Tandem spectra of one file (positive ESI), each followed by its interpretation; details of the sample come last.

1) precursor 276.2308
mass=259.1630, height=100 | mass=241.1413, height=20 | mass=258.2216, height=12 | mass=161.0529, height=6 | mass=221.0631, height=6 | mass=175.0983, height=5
Neutral losses: H2O to 258.2216. Composition C18H30NO+; not identified further. A better scan would help confirm this. Some main peaks are unassigned, so the spectrum may be mixed. Elutes at 652 s.

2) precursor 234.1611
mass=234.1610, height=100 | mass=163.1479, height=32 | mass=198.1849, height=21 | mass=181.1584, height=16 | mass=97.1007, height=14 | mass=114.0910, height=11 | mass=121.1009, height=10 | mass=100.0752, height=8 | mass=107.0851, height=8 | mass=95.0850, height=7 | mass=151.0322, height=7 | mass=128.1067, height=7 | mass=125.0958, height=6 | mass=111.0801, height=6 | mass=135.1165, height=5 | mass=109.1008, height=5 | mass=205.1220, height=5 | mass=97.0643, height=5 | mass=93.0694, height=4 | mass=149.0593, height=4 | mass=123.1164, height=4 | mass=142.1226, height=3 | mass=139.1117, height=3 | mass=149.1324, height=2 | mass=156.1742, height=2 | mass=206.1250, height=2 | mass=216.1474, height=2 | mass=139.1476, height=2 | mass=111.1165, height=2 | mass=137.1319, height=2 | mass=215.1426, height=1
Neutral losses: HCl to 198.1849. Ion formula probably C12H25ClNO+. A better scan would help confirm this. Elutes at 655 s.

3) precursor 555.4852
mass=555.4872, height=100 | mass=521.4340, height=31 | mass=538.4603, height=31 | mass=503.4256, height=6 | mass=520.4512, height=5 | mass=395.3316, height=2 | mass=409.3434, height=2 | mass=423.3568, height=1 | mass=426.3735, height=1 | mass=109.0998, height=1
Neutral losses: NH3 to 538.4603, H2O + NH3 to 520.4512. Ion formula probably C36H63N2O2+. This ion alone may not settle the call. Elutes at 656 s.

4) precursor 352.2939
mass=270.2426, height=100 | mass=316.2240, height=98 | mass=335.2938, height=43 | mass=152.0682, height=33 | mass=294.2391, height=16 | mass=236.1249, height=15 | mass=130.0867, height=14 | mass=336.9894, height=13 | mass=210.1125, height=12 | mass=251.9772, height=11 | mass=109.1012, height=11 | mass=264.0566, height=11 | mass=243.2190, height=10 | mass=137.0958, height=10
Ion formula probably C20H38N3O2+. A better scan would help confirm this. Elutes at 659 s.

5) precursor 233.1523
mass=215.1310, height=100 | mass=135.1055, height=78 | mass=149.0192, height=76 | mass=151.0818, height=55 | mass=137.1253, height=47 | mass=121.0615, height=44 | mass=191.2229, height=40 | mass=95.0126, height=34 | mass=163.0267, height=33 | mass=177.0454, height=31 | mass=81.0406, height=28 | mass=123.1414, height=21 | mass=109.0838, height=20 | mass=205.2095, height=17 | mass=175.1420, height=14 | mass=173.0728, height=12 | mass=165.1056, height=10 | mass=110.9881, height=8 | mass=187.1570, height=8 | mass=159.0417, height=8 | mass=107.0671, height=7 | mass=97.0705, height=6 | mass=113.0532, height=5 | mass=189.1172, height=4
Composition C15H21O2+; not identified further. A better scan would help confirm this. Some main peaks are unassigned, so the spectrum may be mixed. Elutes at 666 s.

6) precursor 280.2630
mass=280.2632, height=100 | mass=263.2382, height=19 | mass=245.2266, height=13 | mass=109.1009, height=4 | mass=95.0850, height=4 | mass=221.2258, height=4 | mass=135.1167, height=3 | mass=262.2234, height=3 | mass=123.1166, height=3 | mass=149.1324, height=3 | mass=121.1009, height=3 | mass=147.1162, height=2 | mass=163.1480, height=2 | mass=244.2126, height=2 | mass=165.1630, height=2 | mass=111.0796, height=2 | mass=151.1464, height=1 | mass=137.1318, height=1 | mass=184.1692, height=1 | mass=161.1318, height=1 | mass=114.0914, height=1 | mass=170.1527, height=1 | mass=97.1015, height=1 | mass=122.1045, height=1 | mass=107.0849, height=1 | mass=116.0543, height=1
Neutral losses: NH3 to 263.2382, H2O + NH3 to 245.2266. Fragments: 245.2266 C18H29+, 109.1009 C8H13+, 95.0850 C7H11+. Ion formula probably C18H34NO+. Elutes at 670 s.

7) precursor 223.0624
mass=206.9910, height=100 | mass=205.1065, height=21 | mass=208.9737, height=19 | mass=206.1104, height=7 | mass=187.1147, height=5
Likely siloxane background ion. A better scan would help confirm this. Elutes at 673 s.

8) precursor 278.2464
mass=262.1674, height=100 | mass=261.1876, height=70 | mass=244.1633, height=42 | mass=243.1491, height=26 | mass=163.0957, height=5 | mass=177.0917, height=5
Composition C18H32NO+; not identified further. A better scan would help confirm this. Some main peaks are unassigned, so the spectrum may be mixed. Elutes at 676 s.

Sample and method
Organism: Homo sapiens
Instrument: LTQ Orbitrap Velos
Treatment: MERS-CoV expressing RFP infection
Method: lipidomics, positive mode
Material: Calu-3 2B4 cells
Time: 7 hours
Title: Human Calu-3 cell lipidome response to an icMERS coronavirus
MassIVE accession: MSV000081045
